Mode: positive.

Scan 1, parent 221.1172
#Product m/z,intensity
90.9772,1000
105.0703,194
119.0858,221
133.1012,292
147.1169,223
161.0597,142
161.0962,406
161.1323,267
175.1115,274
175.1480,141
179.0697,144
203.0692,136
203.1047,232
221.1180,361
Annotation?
Ion formula C13H17O3+; adduct and structure open. Observed at 72 s.
Peaks: 221.1180 = C13H17O3+ (precursor); 175.1115 = C12H15O+ (loss of CH2O2); 161.0962 = C11H13O+ (loss of C2H4O2); 161.0597 = C10H9O2+ (loss of C3H8O); 147.1169 = C11H15+ (loss of C2H2O3); 133.1012 = C10H13+ (loss of C3H4O3); 119.0858 = C9H11+; 105.0703 = C8H9+

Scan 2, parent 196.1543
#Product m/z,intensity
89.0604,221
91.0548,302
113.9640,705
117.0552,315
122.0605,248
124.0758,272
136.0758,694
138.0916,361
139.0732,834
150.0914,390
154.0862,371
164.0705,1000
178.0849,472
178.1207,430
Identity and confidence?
Ion formula probably C8H22NO4+. The call may need more than this one scan. Observed at 63 s.

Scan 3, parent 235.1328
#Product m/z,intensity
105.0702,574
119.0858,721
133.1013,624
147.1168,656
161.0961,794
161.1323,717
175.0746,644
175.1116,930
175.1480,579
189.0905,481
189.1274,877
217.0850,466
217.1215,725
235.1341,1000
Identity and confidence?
Losses from the precursor: CH2O2 to 189.1274, C2H6O to 189.0905, C2H4O2 to 175.1116, C2H2O3 to 161.1323. Low-mass fragments fit 161.1323 C12H17+, 161.0961 C11H13O+, 147.1168 C11H15+, 133.1013 C10H13+, 119.0858 C9H11+, 105.0702 C8H9+. Formula: undetermined. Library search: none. Observed at 71 s.

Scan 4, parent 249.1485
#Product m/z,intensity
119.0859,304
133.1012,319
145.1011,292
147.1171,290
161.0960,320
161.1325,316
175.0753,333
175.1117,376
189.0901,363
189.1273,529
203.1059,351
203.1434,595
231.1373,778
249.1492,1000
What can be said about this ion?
C15H21O3+; most likely C15H20O3 as [M+H]+. No structure assigned. Class: Prenol lipids. Observed at 71 s.
Peaks: 249.1492 = C15H21O3+ (precursor); 203.1434 = C14H19O+ (loss of CH2O2); 189.1273 = C13H17O+ (loss of C2H4O2); 175.1117 = C12H15O+ (loss of C3H6O2); 175.0753 = C11H11O2+ (loss of C4H10O); 161.1325 = C12H17+ (loss of C3H4O3); 161.0960 = C11H13O+ (loss of C4H8O2); 147.1171 = C11H15+; 145.1011 = C11H13+; 133.1012 = C10H13+; 119.0859 = C9H11+

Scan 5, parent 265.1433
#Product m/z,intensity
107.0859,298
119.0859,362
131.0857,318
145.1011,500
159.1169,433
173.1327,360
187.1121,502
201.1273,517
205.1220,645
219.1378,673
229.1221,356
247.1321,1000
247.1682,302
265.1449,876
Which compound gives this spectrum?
Ion formula C15H21O4+; adduct and structure open. Observed at 64 s.
Peaks: 265.1449 = C15H21O4+ (precursor); 229.1221 = C15H17O2+ (loss of 2 H2O); 219.1378 = C14H19O2+ (loss of CH2O2); 205.1220 = C13H17O2+ (loss of C2H4O2); 201.1273 = C14H17O+ (loss of CH2O2 + H2O); 187.1121 = C13H15O+ (loss of C2H6O3); 173.1327 = C13H17+ (loss of C2H4O4); 159.1169 = C12H15+; 145.1011 = C11H13+; 131.0857 = C10H11+; 119.0859 = C9H11+; 107.0859 = C8H11+

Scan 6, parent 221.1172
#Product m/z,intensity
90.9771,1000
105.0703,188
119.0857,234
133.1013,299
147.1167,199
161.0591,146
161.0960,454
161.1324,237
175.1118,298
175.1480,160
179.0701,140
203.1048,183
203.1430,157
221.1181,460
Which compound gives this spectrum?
Ion formula C13H17O3+; adduct and structure open. Observed at 60 s.
Peaks: 221.1181 = C13H17O3+ (precursor); 179.0701 = C10H11O3+ (loss of C3H6); 175.1118 = C12H15O+ (loss of CH2O2); 161.0960 = C11H13O+ (loss of C2H4O2); 161.0591 = C10H9O2+ (loss of C3H8O); 147.1167 = C11H15+ (loss of C2H2O3); 133.1013 = C10H13+ (loss of C3H4O3); 119.0857 = C9H11+; 105.0703 = C8H9+

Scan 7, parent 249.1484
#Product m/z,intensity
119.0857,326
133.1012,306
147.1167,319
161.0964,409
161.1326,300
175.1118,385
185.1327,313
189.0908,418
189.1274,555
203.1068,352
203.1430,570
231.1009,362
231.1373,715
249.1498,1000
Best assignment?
C15H21O3+; most likely C15H20O3 as [M+H]+. No structure assigned. Class: Prenol lipids. Observed at 64 s.
Peaks: 249.1498 = C15H21O3+ (precursor); 203.1430 = C14H19O+ (loss of CH2O2); 203.1068 = C13H15O2+ (loss of C2H6O); 189.1274 = C13H17O+ (loss of C2H4O2); 189.0908 = C12H13O2+ (loss of C3H8O); 185.1327 = C14H17+ (loss of CH2O2 + H2O); 175.1118 = C12H15O+ (loss of C3H6O2); 161.1326 = C12H17+ (loss of C3H4O3); 161.0964 = C11H13O+ (loss of C4H8O2); 147.1167 = C11H15+; 133.1012 = C10H13+; 119.0857 = C9H11+

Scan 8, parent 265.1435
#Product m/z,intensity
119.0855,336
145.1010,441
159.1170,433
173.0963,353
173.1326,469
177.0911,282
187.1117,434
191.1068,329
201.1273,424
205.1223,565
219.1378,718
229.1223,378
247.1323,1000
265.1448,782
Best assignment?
C15H21O4+; most likely C15H20O4 as [M+H]+. No structure assigned. Observed at 69 s.
Structure candidates for C15H20O4 [M+H]+, most likely first: CC(C(=O)O)=C1CCC2(C)CCC(=O)C(C)C2C1=O: 35%; not listed: 65%
Peaks: 265.1448 = C15H21O4+ (precursor); 229.1223 = C15H17O2+ (loss of 2 H2O); 219.1378 = C14H19O2+ (loss of CH2O2); 205.1223 = C13H17O2+ (loss of C2H4O2); 201.1273 = C14H17O+ (loss of CH2O2 + H2O); 191.1068 = C12H15O2+ (loss of C3H6O2); 187.1117 = C13H15O+ (loss of C2H6O3); 177.0911 = C11H13O2+ (loss of C4H8O2); 173.1326 = C13H17+ (loss of C2H4O4); 173.0963 = C12H13O+ (loss of C3H8O3); 159.1170 = C12H15+; 145.1010 = C11H13+; 119.0855 = C9H11+

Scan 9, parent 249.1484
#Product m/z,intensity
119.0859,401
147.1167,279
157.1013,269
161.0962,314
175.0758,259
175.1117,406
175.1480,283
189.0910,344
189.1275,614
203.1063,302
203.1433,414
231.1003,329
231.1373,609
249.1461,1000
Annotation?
Losses from the precursor: CH2O2 to 203.1433, C2H6O to 203.1063, C2H4O2 to 189.1275, C2H2O3 to 175.1480. Low-mass fragments fit 157.1013 C12H13+, 147.1167 C11H15+, 119.0859 C9H11+. Formula: undetermined. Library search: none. Observed at 76 s.

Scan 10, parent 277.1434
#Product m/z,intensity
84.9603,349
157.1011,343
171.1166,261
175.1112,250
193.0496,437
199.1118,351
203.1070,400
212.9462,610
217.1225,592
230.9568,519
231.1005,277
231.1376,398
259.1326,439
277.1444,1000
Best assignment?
Ion formula C16H21O4+; adduct and structure open. Observed at 73 s.
Peaks: 277.1444 = C16H21O4+ (precursor); 259.1326 = C16H19O3+ (loss of H2O); 231.1376 = C15H19O2+ (loss of CH2O2); 217.1225 = C14H17O2+ (loss of C2H4O2); 203.1070 = C13H15O2+ (loss of C3H6O2); 199.1118 = C14H15O+ (loss of C2H6O3); 193.0496 = C10H9O4+ (loss of C6H12); 175.1112 = C12H15O+; 171.1166 = C13H15+; 157.1011 = C12H13+

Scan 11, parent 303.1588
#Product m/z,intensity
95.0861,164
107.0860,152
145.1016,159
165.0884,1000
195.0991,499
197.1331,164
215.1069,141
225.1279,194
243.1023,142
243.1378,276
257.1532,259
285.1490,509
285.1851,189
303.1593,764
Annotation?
Ion formula probably C18H23O4+. Observed at 63 s.
Peaks: 303.1593 = C18H23O4+ (precursor); 285.1490 = C18H21O3+ (loss of H2O); 243.1378 = C16H19O2+ (loss of C2H4O2); 243.1023 = C15H15O3+ (loss of C3H8O); 225.1279 = C16H17O+ (loss of C2H6O3); 215.1069 = C14H15O2+ (loss of C4H8O2); 197.1331 = C15H17+; 145.1016 = C11H13+; 107.0860 = C8H11+; 95.0861 = C7H11+

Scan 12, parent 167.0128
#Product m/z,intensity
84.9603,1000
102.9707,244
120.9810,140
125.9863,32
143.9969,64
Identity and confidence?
Reads as inorganic or metal-containing ion. Observed at 65 s.

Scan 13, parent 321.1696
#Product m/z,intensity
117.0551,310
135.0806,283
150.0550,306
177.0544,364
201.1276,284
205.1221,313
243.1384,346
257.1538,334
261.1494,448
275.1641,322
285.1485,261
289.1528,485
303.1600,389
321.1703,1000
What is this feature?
C18H25O5+; most likely C18H24O5 as [M+H]+. No structure assigned. Observed at 78 s.
Peaks: 321.1703 = C18H25O5+ (precursor); 303.1600 = C18H23O4+ (loss of H2O); 285.1485 = C18H21O3+ (loss of 2 H2O); 275.1641 = C17H23O3+ (loss of CH2O2); 261.1494 = C16H21O3+ (loss of C2H4O2); 257.1538 = C17H21O2+ (loss of CH2O2 + H2O); 243.1384 = C16H19O2+ (loss of C2H6O3); 205.1221 = C13H17O2+; 201.1276 = C14H17O+; 177.0544 = C10H9O3+; 135.0806 = C9H11O+; 117.0551 = C5H9O3+

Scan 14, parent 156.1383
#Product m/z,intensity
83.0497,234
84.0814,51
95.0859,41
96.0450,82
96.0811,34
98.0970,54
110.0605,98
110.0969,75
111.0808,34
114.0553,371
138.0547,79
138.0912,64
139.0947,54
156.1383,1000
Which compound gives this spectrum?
C9H18NO+; most likely C9H17NO as [M+H]+. No structure assigned. Observed at 63 s.

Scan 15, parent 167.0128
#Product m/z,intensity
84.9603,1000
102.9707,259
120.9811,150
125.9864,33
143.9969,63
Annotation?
Reads as inorganic or metal-containing ion. Observed at 77 s.

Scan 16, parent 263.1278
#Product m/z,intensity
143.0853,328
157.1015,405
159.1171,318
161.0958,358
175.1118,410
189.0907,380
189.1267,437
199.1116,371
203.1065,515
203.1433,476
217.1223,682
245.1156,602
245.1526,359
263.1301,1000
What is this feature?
Losses from the precursor: CH2O2 to 217.1223, C2H4O2 to 203.1065, CH2O2 + H2O to 199.1116. Low-mass fragments fit 159.1171 C12H15+, 157.1015 C12H13+. Formula: undetermined. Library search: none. Observed at 73 s.

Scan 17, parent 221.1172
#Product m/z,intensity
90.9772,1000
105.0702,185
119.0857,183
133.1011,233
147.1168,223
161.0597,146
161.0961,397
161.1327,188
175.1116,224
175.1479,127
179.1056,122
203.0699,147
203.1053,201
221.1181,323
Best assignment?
Ion formula C13H17O3+; adduct and structure open. Observed at 78 s.
Peaks: 221.1181 = C13H17O3+ (precursor); 175.1116 = C12H15O+ (loss of CH2O2); 161.0961 = C11H13O+ (loss of C2H4O2); 161.0597 = C10H9O2+ (loss of C3H8O); 147.1168 = C11H15+ (loss of C2H2O3); 133.1011 = C10H13+ (loss of C3H4O3); 119.0857 = C9H11+; 105.0702 = C8H9+

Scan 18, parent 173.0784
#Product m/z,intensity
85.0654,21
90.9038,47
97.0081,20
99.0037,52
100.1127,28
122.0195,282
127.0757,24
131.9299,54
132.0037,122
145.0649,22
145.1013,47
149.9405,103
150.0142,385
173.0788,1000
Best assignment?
Ion formula probably C6H14NaO4+. This scan alone may not settle the call. Observed at 61 s.

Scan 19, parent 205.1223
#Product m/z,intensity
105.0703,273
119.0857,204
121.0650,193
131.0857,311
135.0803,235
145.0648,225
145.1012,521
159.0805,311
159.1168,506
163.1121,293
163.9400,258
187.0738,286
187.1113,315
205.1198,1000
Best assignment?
Losses from the precursor: H2O to 187.1113, CH2O2 to 159.1168, C2H6O to 159.0805, C2H4O2 to 145.1012. Low-mass fragments fit 163.1121 C11H15O+, 159.1168 C12H15+, 145.1012 C11H13+, 135.0803 C9H11O+, 131.0857 C10H11+, 121.0650 C8H9O+, 119.0857 C9H11+, 105.0703 C8H9+. Formula: undetermined. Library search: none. Observed at 76 s.

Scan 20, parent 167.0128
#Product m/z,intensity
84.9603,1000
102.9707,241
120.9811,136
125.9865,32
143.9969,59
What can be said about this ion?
Reads as inorganic or metal-containing ion. Observed at 71 s.

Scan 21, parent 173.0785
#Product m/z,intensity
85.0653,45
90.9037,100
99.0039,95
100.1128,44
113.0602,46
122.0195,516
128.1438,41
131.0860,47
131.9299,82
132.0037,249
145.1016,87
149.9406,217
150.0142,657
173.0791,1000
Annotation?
Ion formula probably C6H14NaO4+. Some main peaks are unassigned, so the spectrum may be mixed. Observed at 67 s.

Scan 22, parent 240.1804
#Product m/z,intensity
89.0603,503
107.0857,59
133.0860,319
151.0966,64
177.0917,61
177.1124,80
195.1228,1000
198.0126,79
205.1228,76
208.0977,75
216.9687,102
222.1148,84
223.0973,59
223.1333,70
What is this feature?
Ion formula probably C10H26NO5+. Observed at 79 s.
Peaks: 195.1228 = C8H19O5+ (loss of C2H7N); 177.1124 = C8H17O4+ (loss of C2H9NO); 151.0966 = C6H15O4+ (loss of C4H11NO); 107.0857 = C8H11+; 89.0603 = C4H9O2+

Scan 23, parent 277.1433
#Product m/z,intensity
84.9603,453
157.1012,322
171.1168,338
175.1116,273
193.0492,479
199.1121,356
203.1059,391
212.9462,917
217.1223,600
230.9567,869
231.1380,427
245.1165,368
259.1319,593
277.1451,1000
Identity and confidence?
Ion formula C16H21O4+; adduct and structure open. Observed at 62 s.
Peaks: 277.1451 = C16H21O4+ (precursor); 231.1380 = C15H19O2+ (loss of CH2O2); 217.1223 = C14H17O2+ (loss of C2H4O2); 199.1121 = C14H15O+ (loss of C2H6O3); 193.0492 = C10H9O4+ (loss of C6H12); 175.1116 = C12H15O+; 171.1168 = C13H15+; 157.1012 = C12H13+

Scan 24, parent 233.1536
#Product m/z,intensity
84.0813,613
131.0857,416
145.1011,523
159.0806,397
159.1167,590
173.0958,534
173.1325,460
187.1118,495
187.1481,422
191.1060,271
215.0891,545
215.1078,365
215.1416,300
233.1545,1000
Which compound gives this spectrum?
Losses from the precursor: CH2O2 to 187.1481, C2H6O to 187.1118, C2H4O2 to 173.1325. Low-mass fragments fit 173.1325 C13H17+, 159.1167 C12H15+, 145.1011 C11H13+, 131.0857 C10H11+, 84.0813 C5H10N+. Formula: undetermined. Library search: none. Observed at 73 s.

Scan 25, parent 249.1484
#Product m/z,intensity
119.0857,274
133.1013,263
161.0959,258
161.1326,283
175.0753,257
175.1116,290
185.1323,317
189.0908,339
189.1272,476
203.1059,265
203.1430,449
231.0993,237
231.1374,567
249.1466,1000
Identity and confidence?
Losses from the precursor: H2O to 231.1374, CH2O2 to 203.1430, C2H4O2 to 189.1272, CH2O2 + H2O to 185.1323. Low-mass fragments fit 161.1326 C12H17+, 133.1013 C10H13+, 119.0857 C9H11+. Formula: undetermined. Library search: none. Observed at 58 s.

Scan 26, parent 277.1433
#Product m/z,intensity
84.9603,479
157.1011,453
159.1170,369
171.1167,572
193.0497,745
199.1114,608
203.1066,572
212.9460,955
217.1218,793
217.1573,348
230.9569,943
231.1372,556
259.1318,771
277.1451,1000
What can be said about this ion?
Ion formula C16H21O4+; adduct and structure open. Observed at 68 s.
Peaks: 277.1451 = C16H21O4+ (precursor); 203.1066 = C13H15O2+ (loss of C3H6O2); 199.1114 = C14H15O+ (loss of C2H6O3); 193.0497 = C10H9O4+ (loss of C6H12); 171.1167 = C13H15+; 159.1170 = C12H15+; 157.1011 = C12H13+

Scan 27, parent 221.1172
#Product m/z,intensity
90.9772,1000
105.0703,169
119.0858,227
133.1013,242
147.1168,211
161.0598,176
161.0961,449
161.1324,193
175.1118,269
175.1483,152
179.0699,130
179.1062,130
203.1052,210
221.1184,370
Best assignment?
Ion formula C13H17O3+; adduct and structure open. Observed at 66 s.
Peaks: 221.1184 = C13H17O3+ (precursor); 179.1062 = C11H15O2+ (loss of C2H2O); 179.0699 = C10H11O3+ (loss of C3H6); 175.1118 = C12H15O+ (loss of CH2O2); 161.0961 = C11H13O+ (loss of C2H4O2); 161.0598 = C10H9O2+ (loss of C3H8O); 147.1168 = C11H15+ (loss of C2H2O3); 133.1013 = C10H13+ (loss of C3H4O3); 119.0858 = C9H11+; 105.0703 = C8H9+

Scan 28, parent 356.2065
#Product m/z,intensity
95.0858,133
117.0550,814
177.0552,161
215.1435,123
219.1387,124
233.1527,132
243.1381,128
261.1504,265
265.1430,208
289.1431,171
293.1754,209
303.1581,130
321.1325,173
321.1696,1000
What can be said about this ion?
C18H30NO6+; most likely C18H26O6 as [M+NH4]+. No structure assigned. Observed at 69 s.
Peaks: 321.1696 = C18H25O5+ (loss of H2O + NH3); 293.1754 = C17H25O4+ (loss of CH5NO2); 243.1381 = C16H19O2+; 219.1387 = C14H19O2+; 215.1435 = C15H19O+; 177.0552 = C10H9O3+; 117.0550 = C5H9O3+; 95.0858 = C7H11+

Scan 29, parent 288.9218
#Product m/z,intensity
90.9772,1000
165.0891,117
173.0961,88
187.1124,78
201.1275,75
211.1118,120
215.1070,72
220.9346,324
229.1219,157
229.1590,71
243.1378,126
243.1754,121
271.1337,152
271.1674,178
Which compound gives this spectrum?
Reads as inorganic or metal-containing ion. This scan alone may not settle the call. Observed at 72 s.

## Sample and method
Source given for the study: environmental samples
Mass spectrometer: Q Exactive
Study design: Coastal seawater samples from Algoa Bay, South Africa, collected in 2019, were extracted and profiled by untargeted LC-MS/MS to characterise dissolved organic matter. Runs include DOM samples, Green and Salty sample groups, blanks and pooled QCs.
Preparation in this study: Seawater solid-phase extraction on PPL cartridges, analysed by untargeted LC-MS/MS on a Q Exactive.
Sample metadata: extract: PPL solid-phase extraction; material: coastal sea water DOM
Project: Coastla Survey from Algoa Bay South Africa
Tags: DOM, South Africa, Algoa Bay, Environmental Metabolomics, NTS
